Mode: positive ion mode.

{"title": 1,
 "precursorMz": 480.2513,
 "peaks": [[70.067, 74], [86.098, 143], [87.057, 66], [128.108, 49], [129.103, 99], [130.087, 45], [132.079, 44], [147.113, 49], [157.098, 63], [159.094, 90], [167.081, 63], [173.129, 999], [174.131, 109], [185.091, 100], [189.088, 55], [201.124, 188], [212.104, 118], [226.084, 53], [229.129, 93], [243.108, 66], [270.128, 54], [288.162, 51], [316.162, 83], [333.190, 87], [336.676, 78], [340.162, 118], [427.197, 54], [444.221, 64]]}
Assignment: Low-mass fragments fit 173.129 C8H17N2O2+, 129.103 C6H13N2O+. No formula scored well. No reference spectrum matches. Retention 171 s.

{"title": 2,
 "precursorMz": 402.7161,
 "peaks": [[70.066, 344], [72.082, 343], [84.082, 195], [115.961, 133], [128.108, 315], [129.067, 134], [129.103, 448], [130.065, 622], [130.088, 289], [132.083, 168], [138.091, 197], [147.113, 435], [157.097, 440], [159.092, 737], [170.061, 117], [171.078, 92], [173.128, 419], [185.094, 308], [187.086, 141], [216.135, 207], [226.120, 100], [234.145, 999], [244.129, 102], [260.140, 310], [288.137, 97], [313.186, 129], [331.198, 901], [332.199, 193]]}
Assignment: Low-mass fragments fit 159.092 C10H11N2+, 129.103 C6H13N2O+, 129.067 C5H9N2O2+, 128.108 C7H14NO+. No formula scored well. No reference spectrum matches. Retention 156 s.

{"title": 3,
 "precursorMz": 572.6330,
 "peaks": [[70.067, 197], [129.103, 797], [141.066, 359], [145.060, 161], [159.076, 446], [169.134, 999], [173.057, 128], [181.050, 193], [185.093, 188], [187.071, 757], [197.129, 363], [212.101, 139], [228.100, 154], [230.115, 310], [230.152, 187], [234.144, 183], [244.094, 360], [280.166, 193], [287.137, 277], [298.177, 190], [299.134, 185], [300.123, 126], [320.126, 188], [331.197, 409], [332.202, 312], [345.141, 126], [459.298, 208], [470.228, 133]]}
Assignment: Low-mass fragments fit 169.134 C9H17N2O+, 141.066 C6H9N2O2+, 129.103 C6H13N2O+. No formula scored well. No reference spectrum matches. Retention 151 s.

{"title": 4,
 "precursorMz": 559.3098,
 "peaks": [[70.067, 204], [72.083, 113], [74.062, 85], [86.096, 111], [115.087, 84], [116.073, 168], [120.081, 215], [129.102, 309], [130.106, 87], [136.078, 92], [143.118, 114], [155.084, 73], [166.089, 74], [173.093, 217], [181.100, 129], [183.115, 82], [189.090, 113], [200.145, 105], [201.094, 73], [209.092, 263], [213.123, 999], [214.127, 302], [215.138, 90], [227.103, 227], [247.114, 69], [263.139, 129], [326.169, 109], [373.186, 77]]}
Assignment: Ion C24H43N6O9+, likely [M+H]+ of C24H42N6O9; structure open. This scan alone may not settle the call. Confidence 0.82. Retention 183 s.
Peak formulas, by exact mass: m/z 86.096 C5H12N+; m/z 115.087 C5H11N2O+; m/z 120.081 C8H10N+; m/z 129.102 C6H13N2O+; m/z 143.118 C7H15N2O+; m/z 173.093 C7H13N2O3+; m/z 189.090 C10H11N3O+•; m/z 209.092 C10H13N2O3+; m/z 213.123 C10H17N2O3+; m/z 227.103 C10H15N2O4+; m/z 263.139 C14H19N2O3+; m/z 373.186 C18H29O8+

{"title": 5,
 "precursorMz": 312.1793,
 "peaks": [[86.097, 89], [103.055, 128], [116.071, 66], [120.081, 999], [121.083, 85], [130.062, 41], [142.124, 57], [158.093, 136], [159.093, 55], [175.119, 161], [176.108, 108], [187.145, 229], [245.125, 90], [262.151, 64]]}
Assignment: Low-mass fragments fit 142.124 C8H16NO+, 120.081 C8H10N+, 116.071 C5H10NO2+, 103.055 C8H7+. No formula scored well. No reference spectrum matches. Retention 158 s.

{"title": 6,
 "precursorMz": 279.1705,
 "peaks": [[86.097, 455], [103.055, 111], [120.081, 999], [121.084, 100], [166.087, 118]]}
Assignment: [M+H]+ of C15H22N2O3; a weak lead is H-Phe-Leu-OH, CC(C)CC(NC(=O)C(N)Cc1ccccc1)C(=O)O or something close to it. Likely class: Carboxylic acids and derivatives. Confidence 0.54. Retention 179 s.
Peak formulas, by exact mass: m/z 86.097 C5H12N+; m/z 103.055 C8H7+; m/z 120.081 C8H10N+; m/z 166.087 C9H12NO2+

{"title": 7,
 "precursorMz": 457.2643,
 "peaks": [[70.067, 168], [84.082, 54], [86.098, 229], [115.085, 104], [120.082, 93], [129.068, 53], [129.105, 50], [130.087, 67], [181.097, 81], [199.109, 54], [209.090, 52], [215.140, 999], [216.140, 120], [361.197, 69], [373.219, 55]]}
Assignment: Ion formula probably C21H37N4O7+. This scan alone may not settle the call. Confidence 0.67. Retention 152 s.
Peak formulas, by exact mass: m/z 130.087 C6H12NO2+; m/z 181.097 C9H13N2O2+; m/z 199.109 C9H15N2O3+; m/z 215.140 C10H19N2O3+; m/z 361.197 C16H29N2O7+ loss of C5H8N2

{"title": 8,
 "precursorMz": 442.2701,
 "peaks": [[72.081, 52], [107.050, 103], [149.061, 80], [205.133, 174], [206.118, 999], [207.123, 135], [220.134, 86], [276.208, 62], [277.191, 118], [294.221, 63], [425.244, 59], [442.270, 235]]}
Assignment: Ion C25H36N3O4+, likely [M+H]+ of C25H35N3O4; structure open. Likely class: Phenols. Confidence 0.85. Retention 184 s.
Peak formulas, by exact mass: m/z 72.081 C4H10N+; m/z 107.050 C7H7O+; m/z 149.061 C9H9O2+; m/z 206.118 C12H16NO2+; m/z 220.134 C13H18NO2+; m/z 276.208 C16H26N3O+; m/z 277.191 C16H25N2O2+; m/z 425.244 C25H33N2O4+ loss of NH3; m/z 442.270 C25H36N3O4+ (precursor)
Structure candidates for C25H35N3O4 [M+H]+, most likely first: NCCCCN(CCCNC(=O)CCc1ccc(O)cc1)C(=O)CCc1ccc(O)cc1 (in silico) 0.11; O=C(CCc1ccc(O)cc1)NCCCCNCCCNC(=O)CCc1ccc(O)cc1 (in silico) 0.05; something else 0.84

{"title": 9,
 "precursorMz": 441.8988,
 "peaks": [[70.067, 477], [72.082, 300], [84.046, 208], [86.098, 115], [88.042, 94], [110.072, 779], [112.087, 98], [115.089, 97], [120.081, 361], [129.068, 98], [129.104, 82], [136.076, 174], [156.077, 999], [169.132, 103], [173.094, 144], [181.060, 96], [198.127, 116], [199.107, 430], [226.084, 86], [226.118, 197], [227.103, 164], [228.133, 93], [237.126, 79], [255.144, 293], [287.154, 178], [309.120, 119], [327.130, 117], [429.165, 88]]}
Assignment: Low-mass fragments fit 156.077 C6H10N3O2+, 136.076 C8H10NO+, 120.081 C8H10N+, 110.072 C5H8N3+. No formula scored well. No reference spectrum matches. Retention 165 s.

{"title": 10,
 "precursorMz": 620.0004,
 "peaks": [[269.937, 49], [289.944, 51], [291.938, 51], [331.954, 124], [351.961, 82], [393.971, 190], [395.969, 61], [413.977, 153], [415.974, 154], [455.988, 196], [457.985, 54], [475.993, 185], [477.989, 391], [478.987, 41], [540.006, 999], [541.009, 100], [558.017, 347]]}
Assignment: Reads as inorganic or metal-containing ion. Confidence 0.80. Retention 154 s.

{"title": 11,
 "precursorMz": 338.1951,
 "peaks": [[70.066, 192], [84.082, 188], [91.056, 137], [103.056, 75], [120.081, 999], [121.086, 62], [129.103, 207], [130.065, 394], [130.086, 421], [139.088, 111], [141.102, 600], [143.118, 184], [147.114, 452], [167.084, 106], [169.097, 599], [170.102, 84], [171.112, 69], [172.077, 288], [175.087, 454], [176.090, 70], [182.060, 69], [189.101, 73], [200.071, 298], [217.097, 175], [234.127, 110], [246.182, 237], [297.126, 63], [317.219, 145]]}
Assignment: Low-mass fragments fit 147.114 C6H15N2O2+, 143.118 C7H15N2O+, 141.102 C7H13N2O+, 130.086 C6H12NO2+, 130.065 C9H8N+, 129.103 C6H13N2O+, 120.081 C8H10N+. No formula scored well. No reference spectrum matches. Retention 163 s.

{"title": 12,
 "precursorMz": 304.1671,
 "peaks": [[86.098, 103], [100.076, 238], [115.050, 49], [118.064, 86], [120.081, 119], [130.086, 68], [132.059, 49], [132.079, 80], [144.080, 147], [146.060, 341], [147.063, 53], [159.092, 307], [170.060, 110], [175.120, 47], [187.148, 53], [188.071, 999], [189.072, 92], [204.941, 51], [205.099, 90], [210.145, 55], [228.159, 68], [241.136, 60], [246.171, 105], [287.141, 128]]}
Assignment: [M+H]+ of C16H21N3O3; a weak lead is Val-trp, CC(C)C(N)C(=O)NC(Cc1c[nH]c2ccccc12)C(=O)O or something close to it. Likely class: Carboxylic acids and derivatives. Confidence 0.60. Retention 152 s.
Peak formulas, by exact mass: m/z 100.076 C5H10NO+; m/z 115.050 C4H7N2O2+; m/z 120.081 C8H10N+; m/z 130.086 C6H12NO2+; m/z 146.060 C9H8NO+; m/z 159.092 C10H11N2+; m/z 170.060 C11H8NO+; m/z 187.148 C14H19+; m/z 188.071 C11H10NO2+; m/z 287.141 C16H19N2O3+ loss of NH3
Structure candidates for C16H21N3O3 [M+H]+, most likely first: Val-trp, CC(C)C(N)C(=O)NC(Cc1c[nH]c2ccccc12)C(=O)O 0.60; 2-(2-aminopentanoylamino)-3-(1H-indol-3-yl)propanoic acid, CCCC(N)C(=O)NC(Cc1c[nH]c2ccccc12)C(=O)O 0.07; tryptophylvaline, CC(C)C(NC(=O)C(N)Cc1c[nH]c2ccccc12)C(=O)O 0.04; something else 0.29

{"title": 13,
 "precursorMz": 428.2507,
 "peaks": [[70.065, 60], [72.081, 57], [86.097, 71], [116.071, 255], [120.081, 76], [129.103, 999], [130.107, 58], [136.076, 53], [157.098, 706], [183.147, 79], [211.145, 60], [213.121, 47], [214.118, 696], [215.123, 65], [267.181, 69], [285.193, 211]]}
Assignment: [M+H]+ of C19H33N5O6; a weak lead is CC(C)C(NC(=O)CN)C(=O)NCC(=O)NC(C(=O)N1CCCC1C(=O)O)C(C)C or something close to it. Likely class: Polypeptides. Confidence 0.61. Retention 158 s.
Peak formulas, by exact mass: m/z 70.065 C4H8N+; m/z 72.081 C4H10N+; m/z 86.097 C5H12N+; m/z 116.071 C5H10NO2+; m/z 120.081 C8H10N+; m/z 129.103 C6H13N2O+; m/z 136.076 C8H10NO+; m/z 157.098 C7H13N2O2+; m/z 211.145 C11H19N2O2+; m/z 214.118 C9H16N3O3+; m/z 267.181 C12H27O6+; m/z 285.193 C13H25N4O3+
Structure candidates for C19H33N5O6 [M+H]+, most likely first: CC(C)C(NC(=O)CN)C(=O)NCC(=O)NC(C(=O)N1CCCC1C(=O)O)C(C)C 0.61; something else 0.39

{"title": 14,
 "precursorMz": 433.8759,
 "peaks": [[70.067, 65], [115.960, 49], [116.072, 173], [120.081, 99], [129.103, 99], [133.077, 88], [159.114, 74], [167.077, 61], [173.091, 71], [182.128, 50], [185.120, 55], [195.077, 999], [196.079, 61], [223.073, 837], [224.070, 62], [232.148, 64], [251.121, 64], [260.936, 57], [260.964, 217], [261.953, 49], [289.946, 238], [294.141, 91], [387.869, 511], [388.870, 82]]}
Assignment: Low-mass fragments fit 133.077 C8H9N2+, 120.081 C8H10N+. No formula scored well. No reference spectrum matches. Retention 154 s.

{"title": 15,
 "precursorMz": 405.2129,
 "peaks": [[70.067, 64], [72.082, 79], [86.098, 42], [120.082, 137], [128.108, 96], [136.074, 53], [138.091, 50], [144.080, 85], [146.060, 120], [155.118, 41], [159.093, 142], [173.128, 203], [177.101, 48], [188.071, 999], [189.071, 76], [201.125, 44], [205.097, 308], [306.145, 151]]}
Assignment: [M+H]+ of C20H28N4O5; probably CC(C)C(N)C(=O)NC(C(=O)NC(Cc1c[nH]c2ccccc12)C(=O)O)C(C)O or a near isomer. Likely class: Polypeptides. Confidence 0.72. Retention 180 s.
Peak formulas, by exact mass: m/z 72.082 C4H10N+; m/z 120.082 C8H10N+; m/z 128.108 C7H14NO+; m/z 138.091 C8H12NO+; m/z 146.060 C9H8NO+; m/z 155.118 C8H15N2O+; m/z 159.093 C10H11N2+; m/z 173.128 C8H17N2O2+; m/z 188.071 C11H10NO2+; m/z 189.071 C15H9+; m/z 201.125 C9H17N2O3+; m/z 205.097 C11H13N2O2+; m/z 306.145 C15H20N3O4+ loss of C5H9NO
Structure candidates for C20H28N4O5 [M+H]+, most likely first: CC(C)C(N)C(=O)NC(C(=O)NC(Cc1c[nH]c2ccccc12)C(=O)O)C(C)O 0.72; something else 0.28

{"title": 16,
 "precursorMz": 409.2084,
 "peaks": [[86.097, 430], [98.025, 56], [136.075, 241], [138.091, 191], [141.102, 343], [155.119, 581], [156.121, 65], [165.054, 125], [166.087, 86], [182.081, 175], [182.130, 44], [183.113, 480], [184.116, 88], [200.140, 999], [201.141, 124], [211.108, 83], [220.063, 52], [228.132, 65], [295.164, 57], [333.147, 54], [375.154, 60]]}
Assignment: [M+H]+ of C19H28N4O6; a weak lead is Asn-Leu-Tyr, CC(C)CC(NC(=O)C(N)CC(N)=O)C(=O)NC(Cc1ccc(O)cc1)C(=O)O or something close to it. Likely class: Polypeptides. Confidence 0.52. Retention 149 s.
Peak formulas, by exact mass: m/z 86.097 C5H12N+; m/z 138.091 C8H12NO+; m/z 141.102 C7H13N2O+; m/z 155.119 C8H15N2O+; m/z 166.087 C9H12NO2+; m/z 182.081 C9H12NO3+; m/z 182.130 C9H16N3O+; m/z 183.113 C9H15N2O2+; m/z 200.140 C9H18N3O2+; m/z 211.108 C10H15N2O3+
Structure candidates for C19H28N4O6 [M+H]+, most likely first: Asn-Leu-Tyr, CC(C)CC(NC(=O)C(N)CC(N)=O)C(=O)NC(Cc1ccc(O)cc1)C(=O)O 0.42; Asn-Ile-Tyr, CCC(C)C(NC(=O)C(N)CC(N)=O)C(=O)NC(Cc1ccc(O)cc1)C(=O)O 0.10; something else 0.48

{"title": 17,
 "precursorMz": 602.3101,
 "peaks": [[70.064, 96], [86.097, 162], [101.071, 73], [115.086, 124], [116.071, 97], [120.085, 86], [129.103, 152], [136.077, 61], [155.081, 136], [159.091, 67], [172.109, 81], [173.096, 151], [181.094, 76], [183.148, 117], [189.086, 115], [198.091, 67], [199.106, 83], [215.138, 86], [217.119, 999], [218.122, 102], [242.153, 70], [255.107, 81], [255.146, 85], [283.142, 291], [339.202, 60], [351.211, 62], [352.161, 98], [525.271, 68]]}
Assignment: Low-mass fragments fit 136.077 C8H10NO+, 129.103 C6H13N2O+, 116.071 C5H10NO2+, 115.086 C5H11N2O+, 101.071 C4H9N2O+, 86.097 C5H12N+. No formula scored well. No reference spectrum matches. Retention 180 s.

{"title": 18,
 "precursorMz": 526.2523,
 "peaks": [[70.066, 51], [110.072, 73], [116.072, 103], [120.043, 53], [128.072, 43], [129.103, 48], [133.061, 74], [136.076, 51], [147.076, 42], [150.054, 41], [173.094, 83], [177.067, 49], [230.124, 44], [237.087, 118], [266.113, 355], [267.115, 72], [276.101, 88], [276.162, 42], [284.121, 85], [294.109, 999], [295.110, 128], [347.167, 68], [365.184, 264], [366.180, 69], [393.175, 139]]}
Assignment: Low-mass fragments fit 136.076 C8H10NO+, 70.066 C4H8N+. No formula scored well. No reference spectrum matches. Retention 151 s.

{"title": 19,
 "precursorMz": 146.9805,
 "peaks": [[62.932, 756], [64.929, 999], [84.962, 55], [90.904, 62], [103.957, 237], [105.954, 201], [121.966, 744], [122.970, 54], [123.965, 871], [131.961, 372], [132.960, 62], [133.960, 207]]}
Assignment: Reads as inorganic or metal-containing ion. Confidence 0.80. Retention 181 s.

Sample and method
Organism or sample type: Acinonyx jubatus
Acquired on: maXis
Run details: material: feces; health: healthy
Title: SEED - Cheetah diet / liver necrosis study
